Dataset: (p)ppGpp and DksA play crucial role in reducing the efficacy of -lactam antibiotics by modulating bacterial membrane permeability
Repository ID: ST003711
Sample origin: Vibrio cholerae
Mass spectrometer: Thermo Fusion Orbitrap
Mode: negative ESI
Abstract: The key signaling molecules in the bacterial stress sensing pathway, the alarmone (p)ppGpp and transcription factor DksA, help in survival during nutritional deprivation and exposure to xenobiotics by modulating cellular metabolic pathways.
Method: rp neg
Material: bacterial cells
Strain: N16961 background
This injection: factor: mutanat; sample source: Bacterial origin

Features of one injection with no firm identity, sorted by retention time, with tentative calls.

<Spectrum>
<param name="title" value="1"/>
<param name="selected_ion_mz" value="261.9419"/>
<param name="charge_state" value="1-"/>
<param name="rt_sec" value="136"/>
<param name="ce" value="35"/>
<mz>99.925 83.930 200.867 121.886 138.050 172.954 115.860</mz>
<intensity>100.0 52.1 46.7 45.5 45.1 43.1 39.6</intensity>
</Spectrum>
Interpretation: Reads as inorganic or metal-containing ion.

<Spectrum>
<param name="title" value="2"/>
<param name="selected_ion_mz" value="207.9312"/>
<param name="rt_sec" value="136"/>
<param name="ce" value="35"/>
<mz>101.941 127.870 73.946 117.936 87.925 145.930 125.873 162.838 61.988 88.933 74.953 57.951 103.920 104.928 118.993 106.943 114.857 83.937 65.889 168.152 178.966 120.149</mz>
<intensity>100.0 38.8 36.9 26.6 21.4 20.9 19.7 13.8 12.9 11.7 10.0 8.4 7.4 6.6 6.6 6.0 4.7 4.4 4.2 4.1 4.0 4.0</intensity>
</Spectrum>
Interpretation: Reads as inorganic or metal-containing ion.

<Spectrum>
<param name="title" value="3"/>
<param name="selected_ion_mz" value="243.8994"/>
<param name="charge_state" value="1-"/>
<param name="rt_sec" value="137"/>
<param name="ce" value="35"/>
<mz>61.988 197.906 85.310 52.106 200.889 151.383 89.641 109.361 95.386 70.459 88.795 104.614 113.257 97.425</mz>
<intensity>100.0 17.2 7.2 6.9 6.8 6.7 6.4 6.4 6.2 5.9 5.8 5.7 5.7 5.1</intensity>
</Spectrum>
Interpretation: Reads as inorganic or metal-containing ion. This scan alone may not settle the call.

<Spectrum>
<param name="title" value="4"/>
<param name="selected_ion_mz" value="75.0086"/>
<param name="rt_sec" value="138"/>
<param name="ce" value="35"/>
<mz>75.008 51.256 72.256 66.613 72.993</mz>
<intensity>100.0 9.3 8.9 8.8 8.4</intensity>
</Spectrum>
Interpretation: The ion is C2H3O3-. This scan alone may not settle the call.

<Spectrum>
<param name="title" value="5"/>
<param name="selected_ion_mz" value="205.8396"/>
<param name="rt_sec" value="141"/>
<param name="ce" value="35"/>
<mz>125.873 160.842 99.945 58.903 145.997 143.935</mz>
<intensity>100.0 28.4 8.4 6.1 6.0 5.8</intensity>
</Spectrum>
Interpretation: Reads as inorganic or metal-containing ion.

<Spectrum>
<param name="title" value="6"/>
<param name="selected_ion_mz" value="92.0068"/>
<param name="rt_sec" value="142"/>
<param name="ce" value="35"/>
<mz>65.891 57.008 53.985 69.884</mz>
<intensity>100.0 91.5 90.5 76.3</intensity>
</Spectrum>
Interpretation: Reads as inorganic or metal-containing ion.

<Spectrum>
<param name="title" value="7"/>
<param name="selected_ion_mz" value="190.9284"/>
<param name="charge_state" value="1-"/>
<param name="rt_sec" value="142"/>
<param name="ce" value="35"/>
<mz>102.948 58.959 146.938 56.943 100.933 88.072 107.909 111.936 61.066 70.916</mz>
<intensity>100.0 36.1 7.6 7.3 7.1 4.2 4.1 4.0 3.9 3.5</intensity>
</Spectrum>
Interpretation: Reads as inorganic or metal-containing ion.

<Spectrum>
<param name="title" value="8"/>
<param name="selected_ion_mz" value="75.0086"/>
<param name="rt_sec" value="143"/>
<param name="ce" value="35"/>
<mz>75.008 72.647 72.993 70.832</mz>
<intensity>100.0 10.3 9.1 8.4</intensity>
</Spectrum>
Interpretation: The ion is C2H3O3-. This scan alone may not settle the call.

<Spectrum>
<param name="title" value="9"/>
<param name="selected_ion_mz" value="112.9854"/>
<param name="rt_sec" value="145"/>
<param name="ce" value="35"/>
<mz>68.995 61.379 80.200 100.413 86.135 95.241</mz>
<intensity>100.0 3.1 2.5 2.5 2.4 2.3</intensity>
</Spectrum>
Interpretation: Likely Trifluoroacetic acid, O=C(O)C(F)(F)F (C2HF3O2, [M-H]-). This scan alone may not settle the call.
Candidates for C2HF3O2 [M-H]-, with the chance of each: Trifluoroacetic acid, O=C(O)C(F)(F)F: 76% | not listed: 24%
Fragment ions: 68.995 CF3- (loss of CO2)

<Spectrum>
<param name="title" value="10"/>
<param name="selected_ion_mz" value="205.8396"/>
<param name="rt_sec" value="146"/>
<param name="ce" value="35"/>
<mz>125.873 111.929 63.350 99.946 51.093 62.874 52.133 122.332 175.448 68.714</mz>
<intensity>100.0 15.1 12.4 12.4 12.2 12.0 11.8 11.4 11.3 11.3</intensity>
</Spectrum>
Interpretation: Reads as inorganic or metal-containing ion. This scan alone may not settle the call.

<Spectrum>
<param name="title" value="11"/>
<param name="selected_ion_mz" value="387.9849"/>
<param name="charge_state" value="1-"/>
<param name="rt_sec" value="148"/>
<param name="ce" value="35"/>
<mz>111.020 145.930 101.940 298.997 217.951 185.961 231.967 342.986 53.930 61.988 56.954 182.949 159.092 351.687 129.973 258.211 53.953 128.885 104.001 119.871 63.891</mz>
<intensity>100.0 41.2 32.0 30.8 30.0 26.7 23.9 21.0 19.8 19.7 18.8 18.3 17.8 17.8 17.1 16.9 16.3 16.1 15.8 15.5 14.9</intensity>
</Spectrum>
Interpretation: Reads as inorganic or metal-containing ion.

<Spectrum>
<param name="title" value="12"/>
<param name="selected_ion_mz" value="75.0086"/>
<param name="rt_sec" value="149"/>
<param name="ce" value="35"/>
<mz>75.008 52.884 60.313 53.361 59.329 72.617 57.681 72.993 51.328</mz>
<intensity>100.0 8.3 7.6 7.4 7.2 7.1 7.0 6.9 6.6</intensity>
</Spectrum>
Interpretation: The ion is C2H3O3-. This scan alone may not settle the call.

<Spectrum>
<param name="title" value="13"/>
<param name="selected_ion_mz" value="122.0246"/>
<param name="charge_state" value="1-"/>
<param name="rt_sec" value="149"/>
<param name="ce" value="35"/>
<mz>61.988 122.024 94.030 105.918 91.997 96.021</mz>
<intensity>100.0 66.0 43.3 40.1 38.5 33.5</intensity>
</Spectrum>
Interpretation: Ion formula probably C6H4NO2-. This scan alone may not settle the call. Much of the strong signal is not assigned to this ion.

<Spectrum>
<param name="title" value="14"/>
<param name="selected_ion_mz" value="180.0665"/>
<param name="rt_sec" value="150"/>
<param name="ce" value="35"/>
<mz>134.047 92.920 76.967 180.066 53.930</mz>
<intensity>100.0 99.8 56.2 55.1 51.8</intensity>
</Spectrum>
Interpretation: The ion is C9H10NO3-. This scan alone may not settle the call. Much of the strong signal is not assigned to this ion.

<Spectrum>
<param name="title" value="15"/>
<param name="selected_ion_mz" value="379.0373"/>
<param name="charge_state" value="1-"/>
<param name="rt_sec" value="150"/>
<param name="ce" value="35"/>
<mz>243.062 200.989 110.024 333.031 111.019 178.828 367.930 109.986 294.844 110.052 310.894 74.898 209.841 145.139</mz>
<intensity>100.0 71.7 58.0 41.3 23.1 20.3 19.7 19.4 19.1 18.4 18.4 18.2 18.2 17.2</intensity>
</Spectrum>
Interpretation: Precursor loses CH2O2 to 333.031. Formula candidates: C12H16N2O8PS-, score 0.10. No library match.

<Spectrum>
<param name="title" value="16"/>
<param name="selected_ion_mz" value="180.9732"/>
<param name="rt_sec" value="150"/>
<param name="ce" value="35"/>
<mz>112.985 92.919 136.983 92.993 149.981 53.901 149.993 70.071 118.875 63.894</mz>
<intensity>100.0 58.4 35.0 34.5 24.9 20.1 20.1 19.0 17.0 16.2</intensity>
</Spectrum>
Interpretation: Reads as inorganic or metal-containing ion.

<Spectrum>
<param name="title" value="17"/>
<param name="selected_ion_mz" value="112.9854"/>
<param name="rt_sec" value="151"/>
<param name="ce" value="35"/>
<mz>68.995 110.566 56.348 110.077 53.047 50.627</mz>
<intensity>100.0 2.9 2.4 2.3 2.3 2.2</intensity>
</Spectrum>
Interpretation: [M-H]- of C2HF3O2; best candidate, uncertain: Trifluoroacetic acid, O=C(O)C(F)(F)F.
Candidates for C2HF3O2 [M-H]-, with the chance of each: Trifluoroacetic acid, O=C(O)C(F)(F)F: 55% | not listed: 45%
Fragment ions: 68.995 CF3- (loss of CO2)

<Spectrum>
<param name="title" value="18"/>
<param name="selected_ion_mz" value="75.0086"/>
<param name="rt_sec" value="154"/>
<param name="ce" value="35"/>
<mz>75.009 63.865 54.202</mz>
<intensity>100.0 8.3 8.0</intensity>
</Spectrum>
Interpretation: The ion is C2H3O3-. This scan alone may not settle the call.

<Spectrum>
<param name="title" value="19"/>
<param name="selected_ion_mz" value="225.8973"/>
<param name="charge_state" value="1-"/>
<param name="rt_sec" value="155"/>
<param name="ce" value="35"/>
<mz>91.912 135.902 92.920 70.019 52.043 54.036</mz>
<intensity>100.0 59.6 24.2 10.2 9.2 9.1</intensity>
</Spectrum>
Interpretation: Reads as inorganic or metal-containing ion.

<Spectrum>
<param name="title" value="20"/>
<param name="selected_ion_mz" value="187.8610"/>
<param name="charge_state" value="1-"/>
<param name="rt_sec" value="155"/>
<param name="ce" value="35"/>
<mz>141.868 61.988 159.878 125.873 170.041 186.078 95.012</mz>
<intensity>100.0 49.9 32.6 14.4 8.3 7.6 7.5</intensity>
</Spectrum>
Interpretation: Reads as inorganic or metal-containing ion.

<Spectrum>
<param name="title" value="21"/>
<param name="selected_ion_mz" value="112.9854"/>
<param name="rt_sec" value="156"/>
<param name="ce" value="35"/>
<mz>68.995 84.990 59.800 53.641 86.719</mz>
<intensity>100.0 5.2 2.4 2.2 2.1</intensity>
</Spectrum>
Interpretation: Likely Trifluoroacetic acid, O=C(O)C(F)(F)F (C2HF3O2, [M-H]-).
Candidates for C2HF3O2 [M-H]-, with the chance of each: Trifluoroacetic acid, O=C(O)C(F)(F)F: 81% | not listed: 19%
Fragment ions: 68.995 CF3- (loss of CO2) | 84.990 CF3O- (loss of CO)

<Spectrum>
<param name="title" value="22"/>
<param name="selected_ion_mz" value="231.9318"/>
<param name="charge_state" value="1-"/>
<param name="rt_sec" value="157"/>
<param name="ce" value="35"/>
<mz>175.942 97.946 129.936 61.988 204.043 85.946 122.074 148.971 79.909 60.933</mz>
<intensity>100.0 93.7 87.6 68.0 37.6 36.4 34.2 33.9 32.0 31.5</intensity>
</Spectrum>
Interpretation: Reads as inorganic or metal-containing ion.
